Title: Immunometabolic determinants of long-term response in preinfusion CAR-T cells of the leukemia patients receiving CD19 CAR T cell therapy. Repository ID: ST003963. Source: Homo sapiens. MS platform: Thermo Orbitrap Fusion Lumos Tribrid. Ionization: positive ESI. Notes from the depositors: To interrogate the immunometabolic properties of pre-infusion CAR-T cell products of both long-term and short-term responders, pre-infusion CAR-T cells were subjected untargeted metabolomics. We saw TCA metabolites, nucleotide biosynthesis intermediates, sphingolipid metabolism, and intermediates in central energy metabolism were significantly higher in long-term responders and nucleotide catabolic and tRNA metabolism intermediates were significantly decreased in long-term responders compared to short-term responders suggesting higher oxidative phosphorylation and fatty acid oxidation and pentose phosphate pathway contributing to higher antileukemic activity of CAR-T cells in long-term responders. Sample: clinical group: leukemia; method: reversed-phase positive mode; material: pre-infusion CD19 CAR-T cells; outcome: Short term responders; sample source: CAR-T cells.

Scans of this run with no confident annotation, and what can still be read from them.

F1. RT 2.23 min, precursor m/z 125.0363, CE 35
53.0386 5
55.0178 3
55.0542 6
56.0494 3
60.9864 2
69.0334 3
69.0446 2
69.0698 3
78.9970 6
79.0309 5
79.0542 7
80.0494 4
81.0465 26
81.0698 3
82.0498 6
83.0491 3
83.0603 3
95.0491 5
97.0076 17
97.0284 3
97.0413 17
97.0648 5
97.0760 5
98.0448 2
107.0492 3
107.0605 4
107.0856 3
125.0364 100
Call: Neutral losses: CO to 97.0413, CO2 to 81.0465. By mass alone: 69.0334 C4H5O+, 55.0178 C3H3O+, 53.0386 C4H5+. The spectrum may be mixed.

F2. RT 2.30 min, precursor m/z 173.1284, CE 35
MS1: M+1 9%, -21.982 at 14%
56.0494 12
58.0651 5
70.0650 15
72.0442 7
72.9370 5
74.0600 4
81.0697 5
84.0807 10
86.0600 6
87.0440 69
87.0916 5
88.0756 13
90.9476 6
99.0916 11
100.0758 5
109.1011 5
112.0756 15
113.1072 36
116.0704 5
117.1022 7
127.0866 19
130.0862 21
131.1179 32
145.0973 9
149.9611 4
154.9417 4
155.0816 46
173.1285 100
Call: Neutral losses: C2H4 to 145.0973, C2H2O to 131.1179, C2H6O to 127.0866, C2H4O2 to 113.1072. Assigned ions: 131.1179 C6H15N2O+, 113.1072 C6H13N2+, 87.0440 C4H7O2+. Ion C8H17N2O2+, likely [M+H]+ of C8H16N2O2; structure open. Confidence 0.83.
Candidates for C8H16N2O2 [M+H]+, with the chance of each: 2-piperazin-1-ylethyl acetate, CC(=O)OCCN1CCNCC1 0.22; 1-[4-(2-hydroxyethyl)piperazin-1-yl]ethanone, CC(=O)N1CCN(CCO)CC1 0.06; none of these 0.72

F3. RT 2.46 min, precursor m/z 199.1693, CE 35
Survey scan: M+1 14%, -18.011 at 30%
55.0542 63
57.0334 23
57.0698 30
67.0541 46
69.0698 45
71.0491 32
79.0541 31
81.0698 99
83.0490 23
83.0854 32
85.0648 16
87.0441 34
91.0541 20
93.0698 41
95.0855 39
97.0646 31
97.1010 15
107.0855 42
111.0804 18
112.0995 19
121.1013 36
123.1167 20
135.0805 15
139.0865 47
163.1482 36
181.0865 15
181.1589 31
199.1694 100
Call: Neutral losses: H2O to 181.1589, 2 H2O to 163.1482. By mass alone: 81.0698 C6H9+, 67.0541 C5H7+, 55.0542 C4H7+.

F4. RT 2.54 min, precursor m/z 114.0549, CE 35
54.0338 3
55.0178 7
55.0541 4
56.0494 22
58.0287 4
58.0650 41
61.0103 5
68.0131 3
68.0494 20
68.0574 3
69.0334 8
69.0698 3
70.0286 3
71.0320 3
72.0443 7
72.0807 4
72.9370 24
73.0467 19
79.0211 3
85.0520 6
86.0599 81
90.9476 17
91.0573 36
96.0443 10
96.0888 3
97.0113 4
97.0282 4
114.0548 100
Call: Neutral losses: CO to 86.0599. Ion C5H8NO2+, likely [M+H]+ of C5H7NO2; structure open. Confidence 0.72. The spectrum may be mixed.
Candidates for C5H9NO3 [M+H-H2O]+, with the chance of each: 5-aminolevulinic acid, NCC(=O)CCC(=O)O 0.07; Glutamate-1-semialdehyde, NC(C=O)CCC(=O)O 0.03; none of these 0.90

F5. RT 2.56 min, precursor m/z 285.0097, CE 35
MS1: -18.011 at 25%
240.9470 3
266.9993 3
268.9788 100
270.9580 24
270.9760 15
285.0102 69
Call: Reads as inorganic or metal-containing ion. Confidence 0.80.

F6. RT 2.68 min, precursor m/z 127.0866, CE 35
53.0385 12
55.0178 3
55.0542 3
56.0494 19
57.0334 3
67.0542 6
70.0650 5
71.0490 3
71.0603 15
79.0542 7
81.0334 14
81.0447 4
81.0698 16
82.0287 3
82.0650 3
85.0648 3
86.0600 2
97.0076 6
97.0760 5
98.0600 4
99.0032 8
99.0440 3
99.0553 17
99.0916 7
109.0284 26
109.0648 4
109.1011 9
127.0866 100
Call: Neutral losses: C2H4 to 99.0553. Ion formula probably C6H11N2O+. Confidence 0.75. The spectrum may be mixed.

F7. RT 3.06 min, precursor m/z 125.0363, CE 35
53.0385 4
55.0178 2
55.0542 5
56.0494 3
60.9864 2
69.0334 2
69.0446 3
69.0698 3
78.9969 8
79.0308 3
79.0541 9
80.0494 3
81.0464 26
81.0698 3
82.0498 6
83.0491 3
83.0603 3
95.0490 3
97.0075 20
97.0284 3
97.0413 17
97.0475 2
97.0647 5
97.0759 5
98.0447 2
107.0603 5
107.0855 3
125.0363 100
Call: Ion formula probably C8H6Na+. Another ion of the same compound would help confirm this. The spectrum may be mixed.

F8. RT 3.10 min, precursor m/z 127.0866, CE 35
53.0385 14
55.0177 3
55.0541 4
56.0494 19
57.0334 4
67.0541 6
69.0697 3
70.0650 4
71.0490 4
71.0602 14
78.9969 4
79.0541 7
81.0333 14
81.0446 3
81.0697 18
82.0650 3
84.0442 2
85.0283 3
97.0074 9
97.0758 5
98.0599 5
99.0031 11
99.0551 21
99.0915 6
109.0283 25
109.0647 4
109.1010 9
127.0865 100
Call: Neutral losses: C2H4 to 99.0551. Peaks explained: 99.0915 C5H11N2+, 99.0551 C4H7N2O+, 81.0333 C5H5O+, 71.0602 C3H7N2+, 56.0494 C3H6N+, 53.0385 C4H5+. Ion formula probably C6H11N2O+. Confidence 0.75. The spectrum may be mixed.

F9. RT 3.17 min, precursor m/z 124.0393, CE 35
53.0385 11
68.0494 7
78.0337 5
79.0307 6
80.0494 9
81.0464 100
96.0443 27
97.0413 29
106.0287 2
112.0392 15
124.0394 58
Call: Ion C6H6NO2+, likely [M+H]+ of C6H5NO2; structure open. The spectrum may be mixed.

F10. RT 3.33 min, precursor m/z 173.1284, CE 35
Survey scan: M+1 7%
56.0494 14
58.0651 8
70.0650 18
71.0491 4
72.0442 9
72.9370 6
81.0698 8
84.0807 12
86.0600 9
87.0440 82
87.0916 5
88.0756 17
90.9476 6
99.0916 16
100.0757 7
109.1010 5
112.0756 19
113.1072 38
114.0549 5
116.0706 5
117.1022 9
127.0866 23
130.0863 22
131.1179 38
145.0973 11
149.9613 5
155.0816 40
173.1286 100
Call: Neutral losses: C2H4 to 145.0973, C2H2O to 131.1179, C2H6O to 127.0866, C2H4O2 to 113.1072. Ion C8H17N2O2+, likely [M+H]+ of C8H16N2O2; structure open. Confidence 0.83.
Candidates for C8H16N2O2 [M+H]+, with the chance of each: 2-piperazin-1-ylethyl acetate, CC(=O)OCCN1CCNCC1 0.22; 1-[4-(2-hydroxyethyl)piperazin-1-yl]ethanone, CC(=O)N1CCN(CCO)CC1 0.06; none of these 0.72

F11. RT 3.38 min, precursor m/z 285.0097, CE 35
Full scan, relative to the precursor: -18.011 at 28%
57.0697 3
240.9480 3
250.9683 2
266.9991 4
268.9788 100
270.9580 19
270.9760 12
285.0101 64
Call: Reads as inorganic or metal-containing ion. Confidence 0.80.

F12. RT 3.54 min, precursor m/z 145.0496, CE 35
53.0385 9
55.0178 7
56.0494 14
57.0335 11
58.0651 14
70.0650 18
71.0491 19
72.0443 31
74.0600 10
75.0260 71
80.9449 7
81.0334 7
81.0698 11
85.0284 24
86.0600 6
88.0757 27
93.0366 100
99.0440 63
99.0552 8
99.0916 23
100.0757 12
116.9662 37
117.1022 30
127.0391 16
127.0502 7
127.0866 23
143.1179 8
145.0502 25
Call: Neutral losses: CH2O2 to 99.0440. By mass alone: 99.0440 C5H7O2+, 85.0284 C4H5O2+, 72.0443 C3H6NO+. The spectrum may be mixed.

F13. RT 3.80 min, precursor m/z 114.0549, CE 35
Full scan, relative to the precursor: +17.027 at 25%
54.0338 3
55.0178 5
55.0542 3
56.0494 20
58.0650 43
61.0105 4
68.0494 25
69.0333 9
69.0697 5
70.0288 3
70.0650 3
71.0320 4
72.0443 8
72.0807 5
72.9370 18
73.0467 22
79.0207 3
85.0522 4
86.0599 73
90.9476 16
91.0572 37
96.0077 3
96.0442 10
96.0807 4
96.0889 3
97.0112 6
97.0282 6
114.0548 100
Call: Neutral losses: H2O to 96.0442, CO to 86.0599, CH3NO to 69.0333, CH2O2 to 68.0494. Ion C5H8NO2+, likely [M+H]+ of C5H7NO2; structure open. Confidence 0.72.
Candidates for C5H9NO3 [M+H-H2O]+, with the chance of each: 5-aminolevulinic acid, NCC(=O)CCC(=O)O 0.07; Glutamate-1-semialdehyde, NC(C=O)CCC(=O)O 0.03; none of these 0.90

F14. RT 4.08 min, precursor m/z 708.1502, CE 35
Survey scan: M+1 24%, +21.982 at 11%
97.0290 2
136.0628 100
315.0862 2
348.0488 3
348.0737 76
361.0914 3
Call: Formula candidates: C22H35N3O21P+ (100% of fragment height).

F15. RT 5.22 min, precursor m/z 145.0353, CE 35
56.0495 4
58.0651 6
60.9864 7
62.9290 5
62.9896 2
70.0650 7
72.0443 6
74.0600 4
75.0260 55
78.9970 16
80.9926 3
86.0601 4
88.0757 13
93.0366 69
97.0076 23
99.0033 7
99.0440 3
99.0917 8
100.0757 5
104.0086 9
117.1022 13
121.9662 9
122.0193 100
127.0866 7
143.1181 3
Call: By mass alone: 72.0443 C3H6NO+. The spectrum may be mixed.

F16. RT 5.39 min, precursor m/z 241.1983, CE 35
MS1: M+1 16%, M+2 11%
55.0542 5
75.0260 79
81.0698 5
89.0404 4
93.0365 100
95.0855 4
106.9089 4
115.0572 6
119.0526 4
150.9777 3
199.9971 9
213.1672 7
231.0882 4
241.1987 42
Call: By mass alone: 81.0698 C6H9+, 55.0542 C4H7+.

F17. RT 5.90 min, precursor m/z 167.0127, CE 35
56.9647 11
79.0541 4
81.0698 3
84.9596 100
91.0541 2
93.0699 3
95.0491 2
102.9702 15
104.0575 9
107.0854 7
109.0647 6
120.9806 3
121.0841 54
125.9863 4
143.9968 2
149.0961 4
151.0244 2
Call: Not annotated. The spectrum may be mixed.

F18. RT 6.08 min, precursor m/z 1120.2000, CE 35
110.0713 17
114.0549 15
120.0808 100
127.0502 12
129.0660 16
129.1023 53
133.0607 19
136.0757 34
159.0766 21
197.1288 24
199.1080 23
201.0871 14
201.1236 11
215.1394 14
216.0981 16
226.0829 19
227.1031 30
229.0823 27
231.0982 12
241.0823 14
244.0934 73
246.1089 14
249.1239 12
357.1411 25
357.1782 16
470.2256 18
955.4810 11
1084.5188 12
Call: By mass alone: 136.0757 C8H10NO+, 129.1023 C6H13N2O+, 120.0808 C8H10N+. The spectrum may be mixed.

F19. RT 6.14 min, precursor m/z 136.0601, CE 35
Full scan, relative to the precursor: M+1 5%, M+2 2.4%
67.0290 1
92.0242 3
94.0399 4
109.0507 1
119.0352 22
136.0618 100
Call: By mass alone: 119.0352 C5H3N4+, 94.0399 C4H4N3+, 92.0242 C4H2N3+.
